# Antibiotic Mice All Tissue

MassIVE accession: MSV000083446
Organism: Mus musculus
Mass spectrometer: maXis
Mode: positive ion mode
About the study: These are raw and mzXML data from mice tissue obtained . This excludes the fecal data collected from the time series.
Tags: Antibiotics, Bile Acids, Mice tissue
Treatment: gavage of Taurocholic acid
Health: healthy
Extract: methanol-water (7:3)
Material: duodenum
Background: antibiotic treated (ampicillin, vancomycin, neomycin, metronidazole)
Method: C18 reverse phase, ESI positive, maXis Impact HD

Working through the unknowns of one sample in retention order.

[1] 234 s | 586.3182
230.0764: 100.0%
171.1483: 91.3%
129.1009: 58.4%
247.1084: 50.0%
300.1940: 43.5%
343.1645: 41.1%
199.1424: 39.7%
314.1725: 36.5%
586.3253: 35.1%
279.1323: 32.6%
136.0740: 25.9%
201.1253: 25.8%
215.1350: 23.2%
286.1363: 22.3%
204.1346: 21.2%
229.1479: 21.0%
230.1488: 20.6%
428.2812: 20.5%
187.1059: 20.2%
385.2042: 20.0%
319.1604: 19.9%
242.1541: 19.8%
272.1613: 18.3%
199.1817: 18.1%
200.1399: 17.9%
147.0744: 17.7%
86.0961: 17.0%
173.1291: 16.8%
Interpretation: Fragments with one fitting formula: 86.0961 C5H12N+.

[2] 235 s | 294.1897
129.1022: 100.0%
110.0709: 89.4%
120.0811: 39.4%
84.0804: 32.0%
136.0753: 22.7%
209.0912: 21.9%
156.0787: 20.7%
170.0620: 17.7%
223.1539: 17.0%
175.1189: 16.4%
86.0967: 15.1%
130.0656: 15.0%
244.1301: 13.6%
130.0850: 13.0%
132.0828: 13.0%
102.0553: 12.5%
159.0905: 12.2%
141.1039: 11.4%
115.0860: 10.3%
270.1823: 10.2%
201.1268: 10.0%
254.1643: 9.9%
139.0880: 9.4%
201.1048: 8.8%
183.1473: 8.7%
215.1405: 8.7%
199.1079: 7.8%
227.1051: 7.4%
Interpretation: Fragments with one fitting formula: 120.0811 C8H10N+, 115.0860 C5H11N2O+, 102.0553 C4H8NO2+, 86.0967 C5H12N+, 84.0804 C5H10N+.

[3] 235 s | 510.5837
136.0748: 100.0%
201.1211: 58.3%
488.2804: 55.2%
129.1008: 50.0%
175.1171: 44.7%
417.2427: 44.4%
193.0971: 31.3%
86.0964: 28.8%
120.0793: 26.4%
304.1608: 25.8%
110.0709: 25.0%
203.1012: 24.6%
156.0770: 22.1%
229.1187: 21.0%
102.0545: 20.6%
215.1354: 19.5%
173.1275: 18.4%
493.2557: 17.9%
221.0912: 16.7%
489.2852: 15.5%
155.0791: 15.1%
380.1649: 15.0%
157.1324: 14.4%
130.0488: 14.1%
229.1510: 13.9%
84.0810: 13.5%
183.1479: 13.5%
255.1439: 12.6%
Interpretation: Fragments with one fitting formula: 102.0545 C4H8NO2+, 86.0964 C5H12N+, 84.0810 C5H10N+.

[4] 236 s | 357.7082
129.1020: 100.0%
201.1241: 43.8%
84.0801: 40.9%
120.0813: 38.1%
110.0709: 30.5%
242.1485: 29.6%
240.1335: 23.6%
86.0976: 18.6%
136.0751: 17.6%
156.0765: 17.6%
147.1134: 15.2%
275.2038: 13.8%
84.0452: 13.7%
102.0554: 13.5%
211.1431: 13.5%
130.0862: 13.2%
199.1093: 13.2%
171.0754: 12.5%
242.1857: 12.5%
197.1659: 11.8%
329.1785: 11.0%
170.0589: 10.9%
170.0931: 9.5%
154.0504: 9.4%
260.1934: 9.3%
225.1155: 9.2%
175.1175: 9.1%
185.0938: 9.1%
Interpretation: Fragments with one fitting formula: 120.0813 C8H10N+, 102.0554 C4H8NO2+, 84.0801 C5H10N+, 84.0452 C4H6NO+.

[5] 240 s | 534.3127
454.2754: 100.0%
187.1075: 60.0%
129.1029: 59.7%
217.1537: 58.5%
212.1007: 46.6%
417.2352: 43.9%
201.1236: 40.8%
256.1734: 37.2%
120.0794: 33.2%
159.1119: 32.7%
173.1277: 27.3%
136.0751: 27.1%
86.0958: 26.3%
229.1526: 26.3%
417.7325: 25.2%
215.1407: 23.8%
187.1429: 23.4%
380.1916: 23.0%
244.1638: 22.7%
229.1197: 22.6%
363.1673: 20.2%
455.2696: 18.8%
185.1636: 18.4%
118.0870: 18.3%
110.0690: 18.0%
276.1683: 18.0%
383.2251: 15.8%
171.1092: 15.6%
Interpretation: Fragments with one fitting formula: 129.1029 C6H13N2O+, 118.0870 C5H12NO2+, 86.0958 C5H12N+.

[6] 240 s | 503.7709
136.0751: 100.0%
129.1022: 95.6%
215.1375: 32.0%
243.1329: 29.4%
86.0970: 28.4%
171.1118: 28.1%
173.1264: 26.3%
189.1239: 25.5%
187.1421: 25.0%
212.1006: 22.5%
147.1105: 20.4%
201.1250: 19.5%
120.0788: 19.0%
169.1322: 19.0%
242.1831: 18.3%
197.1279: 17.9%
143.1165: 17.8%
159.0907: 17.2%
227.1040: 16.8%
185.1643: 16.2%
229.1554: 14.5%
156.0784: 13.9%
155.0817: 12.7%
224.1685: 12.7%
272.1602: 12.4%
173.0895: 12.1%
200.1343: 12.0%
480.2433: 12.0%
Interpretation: Fragments with one fitting formula: 159.0907 C10H11N2+, 86.0970 C5H12N+.

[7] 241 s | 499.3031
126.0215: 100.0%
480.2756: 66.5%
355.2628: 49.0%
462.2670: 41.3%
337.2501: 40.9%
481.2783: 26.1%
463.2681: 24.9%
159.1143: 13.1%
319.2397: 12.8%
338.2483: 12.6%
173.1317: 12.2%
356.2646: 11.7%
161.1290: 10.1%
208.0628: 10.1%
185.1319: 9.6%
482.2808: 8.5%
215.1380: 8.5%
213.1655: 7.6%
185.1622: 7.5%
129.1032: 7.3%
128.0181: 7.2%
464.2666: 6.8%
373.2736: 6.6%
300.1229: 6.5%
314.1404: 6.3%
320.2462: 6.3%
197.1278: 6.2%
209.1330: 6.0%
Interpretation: Precursor loses C6H10O5 to 337.2501, C6H12O6 to 319.2397. Fragments with one fitting formula: 173.1317 C13H17+.

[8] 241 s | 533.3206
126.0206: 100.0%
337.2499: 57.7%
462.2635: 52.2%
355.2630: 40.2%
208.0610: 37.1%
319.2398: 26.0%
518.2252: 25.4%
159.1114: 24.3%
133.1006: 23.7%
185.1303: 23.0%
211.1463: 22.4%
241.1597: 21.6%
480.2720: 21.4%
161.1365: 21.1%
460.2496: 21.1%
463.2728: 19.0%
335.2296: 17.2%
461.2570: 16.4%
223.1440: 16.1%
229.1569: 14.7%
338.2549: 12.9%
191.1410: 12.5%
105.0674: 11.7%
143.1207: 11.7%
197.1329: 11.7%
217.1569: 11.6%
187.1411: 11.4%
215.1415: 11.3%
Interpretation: Best ion formula, uncertain: C26H49N2O7S+. A better scan would help confirm this.
Candidates for C26H45NO7S [M+NH4]+, with the chance of each: taurohyocholic acid, CC(CCC(=O)NCCS(=O)(=O)O)C1CCC2C3C(O)C(O)C4CC(O)CCC4(C)C3CCC12C: 0.20 | CC(CCC(=O)NCCS(=O)(=O)O)C1CCC2C3(O)CCC4CC(O)CCC4(C)C3CC(O)C12C: 0.06 | CC(CCC(=O)NCCS(=O)(=O)O)C1CCC2C3C(O)CC4CC(O)CCC4(C)C3(O)CCC12C: 0.03 | CC(CCC(=O)NCCS(=O)(=O)O)C1CCC2(O)C3C(O)CC4CC(O)CCC4(C)C3CCC12C: 0.03 | something else: 0.68
Fragment ions: m/z 463.2728 C23H43O7S+ loss of C3H6N2 | m/z 461.2570 C23H41O7S+ loss of C3H8N2 | m/z 460.2496 C23H40O7S+• | m/z 241.1597 C14H25OS+ | m/z 229.1569 C16H21O+ | m/z 223.1440 C12H19N2O2+ | m/z 217.1569 C15H21O+ | m/z 215.1415 C15H19O+ | m/z 211.1463 C16H19+ | m/z 208.0610 C10H10NO4+ | m/z 197.1329 C15H17+ | m/z 161.1365 C9H21S+ | m/z 159.1114 C7H15N2O2+ | m/z 133.1006 C10H13+
